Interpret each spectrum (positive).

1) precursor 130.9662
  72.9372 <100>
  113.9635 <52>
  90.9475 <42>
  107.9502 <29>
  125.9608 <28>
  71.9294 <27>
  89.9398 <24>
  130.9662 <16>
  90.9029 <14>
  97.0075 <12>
Likely inorganic or metal-containing ion. Estimated probability 0.80. tR 127 s.

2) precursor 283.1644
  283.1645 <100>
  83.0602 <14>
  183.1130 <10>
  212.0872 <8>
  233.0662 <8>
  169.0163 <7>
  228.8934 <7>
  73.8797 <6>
Tentative composition C14H23N2O4+. A better scan would help confirm this. tR 56 s.

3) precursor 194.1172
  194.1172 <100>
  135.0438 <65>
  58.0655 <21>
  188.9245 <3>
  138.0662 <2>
[M]+ of C11H16NO2; a weak lead is (4-carboxyphenyl)methyl-trimethylazanium, C[N+](C)(C)Cc1ccc(C(=O)O)cc1 or something close to it. Estimated probability 0.52. tR 94 s.
Fragment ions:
- 58.0655 C3H8N+
- 135.0438 C8H7O2+ loss of C3H9N
- 194.1172 C11H16NO2+ (precursor)
Ranked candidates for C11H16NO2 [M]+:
- (4-carboxyphenyl)methyl-trimethylazanium, C[N+](C)(C)Cc1ccc(C(=O)O)cc1 0.50
- (3-carboxyphenyl)methyl-trimethylazanium, C[N+](C)(C)Cc1cccc(C(=O)O)c1 0.06
- none of these 0.44

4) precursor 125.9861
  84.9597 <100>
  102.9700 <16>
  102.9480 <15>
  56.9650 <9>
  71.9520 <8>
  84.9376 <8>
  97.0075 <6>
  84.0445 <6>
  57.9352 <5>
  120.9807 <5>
Likely inorganic or metal-containing ion. Estimated probability 0.80. tR 36 s.

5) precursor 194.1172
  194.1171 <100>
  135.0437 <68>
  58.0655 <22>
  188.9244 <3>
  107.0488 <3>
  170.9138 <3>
[M]+ of C11H16NO2; a weak lead is (4-carboxyphenyl)methyl-trimethylazanium, C[N+](C)(C)Cc1ccc(C(=O)O)cc1 or something close to it. Estimated probability 0.52. tR 64 s.
Fragment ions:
- 58.0655 C3H8N+
- 107.0488 C7H7O+ loss of C4H9NO
- 135.0437 C8H7O2+ loss of C3H9N
- 194.1171 C11H16NO2+ (precursor)
Ranked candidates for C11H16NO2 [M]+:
- (4-carboxyphenyl)methyl-trimethylazanium, C[N+](C)(C)Cc1ccc(C(=O)O)cc1 0.50
- (3-carboxyphenyl)methyl-trimethylazanium, C[N+](C)(C)Cc1cccc(C(=O)O)c1 0.06
- none of these 0.44

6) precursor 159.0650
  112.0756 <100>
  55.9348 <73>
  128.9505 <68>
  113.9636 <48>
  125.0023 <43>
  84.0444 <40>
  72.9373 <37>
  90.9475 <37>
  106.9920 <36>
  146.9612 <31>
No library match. No confident formula. Low-mass fragments fit 84.0444 C4H6NO+. tR 33 s.

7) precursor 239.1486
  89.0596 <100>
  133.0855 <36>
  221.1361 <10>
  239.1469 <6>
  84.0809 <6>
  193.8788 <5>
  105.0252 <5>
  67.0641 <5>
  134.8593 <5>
Likely pentaethylene glycol, OCCOCCOCCOCCOCCO (C10H22O6, [M+H]+). Likely class: Organooxygen compounds. Estimated probability 0.87. tR 50 s.
Fragment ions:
- 89.0596 C4H9O2+ (piece *CCOCCO)
- 133.0855 C6H13O3+ (piece *CCOCCOCCO)
- 239.1469 C10H23O6+ (precursor)
Ranked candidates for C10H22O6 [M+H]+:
- pentaethylene glycol, OCCOCCOCCOCCOCCO 0.87
- none of these 0.13

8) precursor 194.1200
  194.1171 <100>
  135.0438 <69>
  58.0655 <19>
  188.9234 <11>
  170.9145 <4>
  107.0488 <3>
Ion C11H16NO2+, likely [M+H]+ of C11H15NO2; structure open. Estimated probability 0.90. tR 33 s.
Fragment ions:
- 58.0655 C3H8N+
- 135.0438 C8H7O2+ loss of C3H9N
- 194.1171 C11H16NO2+ (precursor)
Ranked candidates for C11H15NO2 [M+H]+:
- Butyl 4-aminobenzoate, CCCCOC(=O)c1ccc(N)cc1 0.30
- pentyl pyridine-4-carboxylate, CCCCCOC(=O)c1ccncc1 0.07
- none of these 0.63

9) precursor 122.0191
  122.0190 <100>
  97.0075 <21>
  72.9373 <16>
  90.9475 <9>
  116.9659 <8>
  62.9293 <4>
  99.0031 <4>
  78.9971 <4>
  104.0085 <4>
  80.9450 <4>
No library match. No confident formula. Neutral losses: H2O to 104.0085. tR 73 s.

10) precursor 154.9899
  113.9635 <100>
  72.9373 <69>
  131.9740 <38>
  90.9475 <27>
Likely inorganic or metal-containing ion. Estimated probability 0.80. tR 107 s.

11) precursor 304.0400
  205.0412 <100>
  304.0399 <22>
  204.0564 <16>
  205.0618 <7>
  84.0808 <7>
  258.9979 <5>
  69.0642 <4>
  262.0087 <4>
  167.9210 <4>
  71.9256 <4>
Likely calcium adduct ion: CaC17H12O3+. Estimated probability 0.53. tR 35 s.

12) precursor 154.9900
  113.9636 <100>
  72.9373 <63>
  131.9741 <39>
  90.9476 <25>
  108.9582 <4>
Likely inorganic or metal-containing ion. Estimated probability 0.80. tR 68 s.

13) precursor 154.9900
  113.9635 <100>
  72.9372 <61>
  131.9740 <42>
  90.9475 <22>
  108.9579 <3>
Likely inorganic or metal-containing ion. Estimated probability 0.80. tR 38 s.

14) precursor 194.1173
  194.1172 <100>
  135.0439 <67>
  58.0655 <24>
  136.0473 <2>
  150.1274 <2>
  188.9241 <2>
[M]+ of C11H16NO2; a weak lead is (4-carboxyphenyl)methyl-trimethylazanium, C[N+](C)(C)Cc1ccc(C(=O)O)cc1 or something close to it. Estimated probability 0.52. tR 124 s.
Fragment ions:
- 58.0655 C3H8N+
- 135.0439 C8H7O2+ loss of C3H9N
- 194.1172 C11H16NO2+ (precursor)
Ranked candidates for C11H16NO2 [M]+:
- (4-carboxyphenyl)methyl-trimethylazanium, C[N+](C)(C)Cc1ccc(C(=O)O)cc1 0.50
- (3-carboxyphenyl)methyl-trimethylazanium, C[N+](C)(C)Cc1cccc(C(=O)O)c1 0.06
- none of these 0.44

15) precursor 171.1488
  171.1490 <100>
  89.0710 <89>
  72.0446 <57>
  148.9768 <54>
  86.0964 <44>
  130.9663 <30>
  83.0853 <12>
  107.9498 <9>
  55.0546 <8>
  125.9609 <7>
Tentatively 3-Cyclohexyl-1,1-dimethylurea, CN(C)C(=O)NC1CCCCC1 (C9H18N2O, [M+H]+). Estimated probability 0.58. tR 34 s.
Fragment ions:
- 55.0546 C4H7+
- 72.0446 C3H6NO+ loss of C6H13N
- 83.0853 C6H11+ loss of C3H8N2O
- 86.0964 C5H12N+ loss of C4H7NO
- 89.0710 C3H9N2O+ loss of C6H10
- 171.1490 C9H19N2O+ (precursor)
Ranked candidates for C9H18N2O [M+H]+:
- 3-Cyclohexyl-1,1-dimethylurea, CN(C)C(=O)NC1CCCCC1 0.58
- none of these 0.42

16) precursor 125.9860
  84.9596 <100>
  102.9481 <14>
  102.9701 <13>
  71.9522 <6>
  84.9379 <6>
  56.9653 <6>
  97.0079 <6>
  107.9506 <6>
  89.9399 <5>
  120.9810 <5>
Likely inorganic or metal-containing ion. Estimated probability 0.80. tR 67 s.

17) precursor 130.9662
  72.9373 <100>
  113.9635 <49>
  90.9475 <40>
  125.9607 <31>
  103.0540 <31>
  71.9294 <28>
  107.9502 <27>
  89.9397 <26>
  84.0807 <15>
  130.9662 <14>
Likely inorganic or metal-containing ion. Estimated probability 0.80. tR 34 s.

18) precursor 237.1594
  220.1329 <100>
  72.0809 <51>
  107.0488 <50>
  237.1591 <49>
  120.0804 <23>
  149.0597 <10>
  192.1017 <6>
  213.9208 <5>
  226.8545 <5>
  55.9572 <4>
Tentatively N-(4-aminobutyl)-3-(4-hydroxyphenyl)propanimidic acid, NCCCCNC(=O)CCc1ccc(O)cc1 (C13H20N2O2, [M+H]+). Estimated probability 0.64. tR 36 s.
Fragment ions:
- 72.0809 C4H10N+
- 107.0488 C7H7O+
- 120.0804 C8H10N+
- 149.0597 C9H9O2+ loss of C4H12N2
- 192.1017 C11H14NO2+ loss of C2H7N
- 220.1329 C13H18NO2+ loss of NH3
- 237.1591 C13H21N2O2+ (precursor)
Ranked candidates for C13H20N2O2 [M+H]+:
- N-(4-aminobutyl)-3-(4-hydroxyphenyl)propanimidic acid, NCCCCNC(=O)CCc1ccc(O)cc1 0.64
- N-(4-aminobutyl)-3-(2-hydroxyphenyl)propanamide, NCCCCNC(=O)CCc1ccccc1O 0.03
- none of these 0.33

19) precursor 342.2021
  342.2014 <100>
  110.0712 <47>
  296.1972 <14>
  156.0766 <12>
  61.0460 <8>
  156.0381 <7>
Tentative composition C16H28N3O5+. A better scan would help confirm this. Estimated probability 0.73. tR 41 s.
Fragment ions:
- 110.0712 C5H8N3+
- 156.0766 C6H10N3O2+
- 296.1972 C15H26N3O3+ loss of CH2O2
- 342.2014 C16H28N3O5+ (precursor)

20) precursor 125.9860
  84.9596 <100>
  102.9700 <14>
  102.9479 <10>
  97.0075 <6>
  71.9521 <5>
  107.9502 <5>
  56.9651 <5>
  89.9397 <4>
Likely inorganic or metal-containing ion. Estimated probability 0.80. tR 107 s.

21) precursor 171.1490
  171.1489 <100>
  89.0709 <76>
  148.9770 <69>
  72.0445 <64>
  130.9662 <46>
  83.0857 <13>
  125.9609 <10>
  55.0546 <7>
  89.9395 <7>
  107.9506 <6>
Tentatively 3-Cyclohexyl-1,1-dimethylurea, CN(C)C(=O)NC1CCCCC1 (C9H18N2O, [M+H]+). Estimated probability 0.60. tR 94 s.
Fragment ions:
- 55.0546 C4H7+
- 72.0445 C3H6NO+ loss of C6H13N
- 83.0857 C6H11+ loss of C3H8N2O
- 89.0709 C3H9N2O+ loss of C6H10
- 171.1489 C9H19N2O+ (precursor)
Ranked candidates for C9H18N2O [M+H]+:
- 3-Cyclohexyl-1,1-dimethylurea, CN(C)C(=O)NC1CCCCC1 0.60
- none of these 0.40

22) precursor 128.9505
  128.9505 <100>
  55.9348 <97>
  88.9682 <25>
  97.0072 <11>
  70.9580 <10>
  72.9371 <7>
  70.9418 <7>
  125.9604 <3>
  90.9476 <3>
Likely inorganic or metal-containing ion. Estimated probability 0.80. tR 96 s.

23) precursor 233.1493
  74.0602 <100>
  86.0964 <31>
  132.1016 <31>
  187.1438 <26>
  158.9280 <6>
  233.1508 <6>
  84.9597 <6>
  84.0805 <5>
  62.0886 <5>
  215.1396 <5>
Ion C10H21N2O4+, likely [M+H]+ of C10H20N2O4; structure open. Estimated probability 0.96. tR 33 s.
Fragment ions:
- 74.0602 C3H8NO+
- 84.0805 C5H10N+
- 86.0964 C5H12N+
- 132.1016 C6H14NO2+
- 187.1438 C9H19N2O2+ loss of CH2O2
- 215.1396 C10H19N2O3+ loss of H2O
- 233.1508 C10H21N2O4+ (precursor)
Ranked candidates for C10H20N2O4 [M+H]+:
- Threonylleucine, CC(C)CC(NC(=O)C(N)C(C)O)C(=O)O 0.30
- Thr-Ile, CCC(C)C(NC(=O)C(N)C(C)O)C(=O)O 0.10
- none of these 0.60

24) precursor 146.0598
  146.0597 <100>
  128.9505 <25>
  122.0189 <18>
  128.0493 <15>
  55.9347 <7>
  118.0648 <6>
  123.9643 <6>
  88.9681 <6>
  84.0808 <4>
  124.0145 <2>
The ion is C9H8NO+. tR 39 s.

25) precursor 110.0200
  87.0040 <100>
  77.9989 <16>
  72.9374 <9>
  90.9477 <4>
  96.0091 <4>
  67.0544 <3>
Likely magnesium adduct ion: MgC2H4N3O+. A better scan would help confirm this. Estimated probability 0.90. tR 69 s.

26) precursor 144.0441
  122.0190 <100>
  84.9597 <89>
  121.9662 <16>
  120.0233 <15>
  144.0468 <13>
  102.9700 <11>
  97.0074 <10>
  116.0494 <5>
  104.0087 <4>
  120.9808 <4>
Tentative composition C9H6NO+. A better scan would help confirm this. Much of the strong signal is not assigned to this ion. tR 95 s.

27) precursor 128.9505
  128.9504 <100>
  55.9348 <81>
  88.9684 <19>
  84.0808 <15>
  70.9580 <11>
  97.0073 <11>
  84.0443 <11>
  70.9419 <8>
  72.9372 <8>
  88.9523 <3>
Likely inorganic or metal-containing ion. Estimated probability 0.80. tR 35 s.

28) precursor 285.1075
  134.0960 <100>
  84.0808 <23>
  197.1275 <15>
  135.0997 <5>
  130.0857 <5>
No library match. Formula candidates: C12H17N2O6+ (score 0.83, explains 90%). Top candidate: [M+H]+ of C12H16N2O6. Assuming C12H17N2O6+: fragments: 197.1275 C10H17N2O2+, 134.0960 C9H12N+, 130.0857 C6H12NO2+, 84.0808 C5H10N+. tR 114 s.

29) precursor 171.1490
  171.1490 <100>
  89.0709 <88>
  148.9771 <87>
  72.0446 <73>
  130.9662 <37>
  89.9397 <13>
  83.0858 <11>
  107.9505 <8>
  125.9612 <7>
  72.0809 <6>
Tentatively 3-Cyclohexyl-1,1-dimethylurea, CN(C)C(=O)NC1CCCCC1 (C9H18N2O, [M+H]+). Estimated probability 0.59. tR 64 s.
Fragment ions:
- 72.0446 C3H6NO+ loss of C6H13N
- 72.0809 C4H10N+ loss of C5H9NO
- 83.0858 C6H11+ loss of C3H8N2O
- 89.0709 C3H9N2O+ loss of C6H10
- 171.1490 C9H19N2O+ (precursor)
Ranked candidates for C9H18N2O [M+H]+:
- 3-Cyclohexyl-1,1-dimethylurea, CN(C)C(=O)NC1CCCCC1 0.59
- none of these 0.41

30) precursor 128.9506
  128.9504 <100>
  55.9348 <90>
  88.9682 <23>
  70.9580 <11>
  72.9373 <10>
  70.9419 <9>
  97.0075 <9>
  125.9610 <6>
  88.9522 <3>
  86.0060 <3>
Likely inorganic or metal-containing ion. Estimated probability 0.80. tR 66 s.

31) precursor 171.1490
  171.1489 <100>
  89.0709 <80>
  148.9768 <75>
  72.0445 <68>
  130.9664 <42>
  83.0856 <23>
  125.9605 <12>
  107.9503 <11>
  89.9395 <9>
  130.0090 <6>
Tentatively 3-Cyclohexyl-1,1-dimethylurea, CN(C)C(=O)NC1CCCCC1 (C9H18N2O, [M+H]+). Estimated probability 0.60. tR 125 s.
Fragment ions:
- 72.0445 C3H6NO+ loss of C6H13N
- 83.0856 C6H11+ loss of C3H8N2O
- 89.0709 C3H9N2O+ loss of C6H10
- 171.1489 C9H19N2O+ (precursor)
Ranked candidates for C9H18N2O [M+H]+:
- 3-Cyclohexyl-1,1-dimethylurea, CN(C)C(=O)NC1CCCCC1 0.60
- none of these 0.40

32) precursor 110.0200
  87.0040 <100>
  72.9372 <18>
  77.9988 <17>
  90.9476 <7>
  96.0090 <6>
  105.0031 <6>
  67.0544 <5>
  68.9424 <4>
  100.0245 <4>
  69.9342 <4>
Likely magnesium adduct ion: MgC2H4N3O+. A better scan would help confirm this. Estimated probability 0.90. tR 101 s.

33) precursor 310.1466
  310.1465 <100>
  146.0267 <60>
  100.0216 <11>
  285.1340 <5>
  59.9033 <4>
Tentative composition C16H24NO3S+. Estimated probability 0.77. tR 117 s.
Fragment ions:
- 100.0216 C4H6NS+
- 146.0267 C5H8NO2S+
- 310.1465 C16H24NO3S+ (precursor)
Ranked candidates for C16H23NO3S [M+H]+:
- CCC(C)(C)c1ccc(OCC2NC(C(=O)O)CS2)cc1 0.07
- Cc1ccc(C(C)(C)C)c(OCC2NC(C(=O)O)CS2)c1 0.04
- none of these 0.89

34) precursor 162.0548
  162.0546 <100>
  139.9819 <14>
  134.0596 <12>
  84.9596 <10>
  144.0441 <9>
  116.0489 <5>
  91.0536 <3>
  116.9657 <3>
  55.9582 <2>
Tentative composition C9H8NO2+. May be an in-source fragment. tR 126 s.

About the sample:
Sample origin: Mus musculus
MS platform: Q Exactive
Method: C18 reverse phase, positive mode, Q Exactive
Latitude and longitude as deposited: 42.06 N, 87.67 W
Treatment: BBS (control)
Sleep: sleep deprivation
Strain: C57BL/6N
Time: surgery
Extract: methanol-water (1:1)
Material: stool
Dataset: ONR Primary - Stool
Keywords: sleep, GNPS, ONR, Stool, Metabolomics
